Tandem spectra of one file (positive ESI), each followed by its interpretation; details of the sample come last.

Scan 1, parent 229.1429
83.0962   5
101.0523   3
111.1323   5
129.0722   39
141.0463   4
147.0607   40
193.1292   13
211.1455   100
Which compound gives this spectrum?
Ion formula C12H21O4+; adduct and structure open. A better scan would help confirm this. Some main peaks are unassigned, so the spectrum may be mixed. Retention 7.7 min.

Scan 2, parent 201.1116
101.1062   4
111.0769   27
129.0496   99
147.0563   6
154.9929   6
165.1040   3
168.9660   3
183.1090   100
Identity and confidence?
Ion formula probably C10H17O4+. A better scan would help confirm this. Some main peaks are unassigned, so the spectrum may be mixed. Retention 7.7 min.

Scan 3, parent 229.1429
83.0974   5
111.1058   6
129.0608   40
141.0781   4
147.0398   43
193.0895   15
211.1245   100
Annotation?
Ion formula probably C12H21O4+. A better scan would help confirm this. Some main peaks are unassigned, so the spectrum may be mixed. Retention 7.7 min.

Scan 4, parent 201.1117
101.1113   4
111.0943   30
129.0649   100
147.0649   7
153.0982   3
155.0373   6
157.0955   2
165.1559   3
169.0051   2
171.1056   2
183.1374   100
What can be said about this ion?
Ion formula probably C10H17O4+. A better scan would help confirm this. Some main peaks are unassigned, so the spectrum may be mixed. Retention 7.7 min.

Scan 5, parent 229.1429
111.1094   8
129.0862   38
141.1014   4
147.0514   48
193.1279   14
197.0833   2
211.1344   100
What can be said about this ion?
Ion formula probably C12H21O4+. A better scan would help confirm this. Confidence 0.70. Retention 7.7 min.
Peak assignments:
  211.1344 = C12H19O3+ loss of H2O

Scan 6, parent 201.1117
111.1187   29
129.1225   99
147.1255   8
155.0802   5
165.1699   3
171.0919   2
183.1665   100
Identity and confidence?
Ion formula probably C10H17O4+. A better scan would help confirm this. Some main peaks are unassigned, so the spectrum may be mixed. Retention 7.7 min.

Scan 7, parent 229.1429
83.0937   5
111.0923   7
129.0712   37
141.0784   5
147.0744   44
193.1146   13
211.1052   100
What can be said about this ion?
Ion formula probably C12H21O4+. A better scan would help confirm this. Some main peaks are unassigned, so the spectrum may be mixed. Retention 7.7 min.

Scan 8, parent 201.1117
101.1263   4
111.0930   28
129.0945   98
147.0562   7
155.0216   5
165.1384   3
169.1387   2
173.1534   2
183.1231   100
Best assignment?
Ion formula probably C10H17O4+. A better scan would help confirm this. Some main peaks are unassigned, so the spectrum may be mixed. Retention 7.7 min.

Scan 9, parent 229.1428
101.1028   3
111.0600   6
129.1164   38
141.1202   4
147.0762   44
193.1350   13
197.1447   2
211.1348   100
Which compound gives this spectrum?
Ion formula probably C12H21O4+. A better scan would help confirm this. Confidence 0.84. Retention 7.8 min.
Peak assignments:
  211.1348 = C12H19O3+ loss of H2O

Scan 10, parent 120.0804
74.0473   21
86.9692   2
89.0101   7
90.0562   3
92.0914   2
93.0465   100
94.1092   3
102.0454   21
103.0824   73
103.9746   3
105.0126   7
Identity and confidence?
Ion formula probably C8H10N+. A better scan would help confirm this. Some main peaks are unassigned, so the spectrum may be mixed. Retention 7.8 min.

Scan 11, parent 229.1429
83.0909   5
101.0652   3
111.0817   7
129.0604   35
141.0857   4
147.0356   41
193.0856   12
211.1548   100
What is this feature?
Ion formula probably C12H21O4+. A better scan would help confirm this. Some main peaks are unassigned, so the spectrum may be mixed. Retention 7.8 min.

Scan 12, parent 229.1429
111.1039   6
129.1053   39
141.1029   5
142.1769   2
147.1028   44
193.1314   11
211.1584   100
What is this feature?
Ion formula probably C12H21O4+. A better scan would help confirm this. Some main peaks are unassigned, so the spectrum may be mixed. Retention 7.8 min.

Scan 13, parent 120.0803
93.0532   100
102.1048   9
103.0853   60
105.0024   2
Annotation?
Ion formula probably C8H10N+. A better scan would help confirm this. Some main peaks are unassigned, so the spectrum may be mixed. Retention 7.8 min.

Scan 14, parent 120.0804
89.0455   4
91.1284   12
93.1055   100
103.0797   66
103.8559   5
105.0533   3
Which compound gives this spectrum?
Ion formula probably C8H10N+. A better scan would help confirm this. Some main peaks are unassigned, so the spectrum may be mixed. Retention 7.8 min.

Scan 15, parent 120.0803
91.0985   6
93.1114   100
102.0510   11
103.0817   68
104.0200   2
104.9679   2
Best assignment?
Ion formula probably C8H10N+. A better scan would help confirm this. Some main peaks are unassigned, so the spectrum may be mixed. Retention 7.9 min.

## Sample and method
Sample origin: Homo sapiens
Acquired on: LTQ Orbitrap Velos (Thermo Scientific)
Study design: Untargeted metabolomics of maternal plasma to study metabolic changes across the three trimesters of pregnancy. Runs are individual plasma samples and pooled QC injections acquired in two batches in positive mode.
Sample: material: maternal plasma
Title: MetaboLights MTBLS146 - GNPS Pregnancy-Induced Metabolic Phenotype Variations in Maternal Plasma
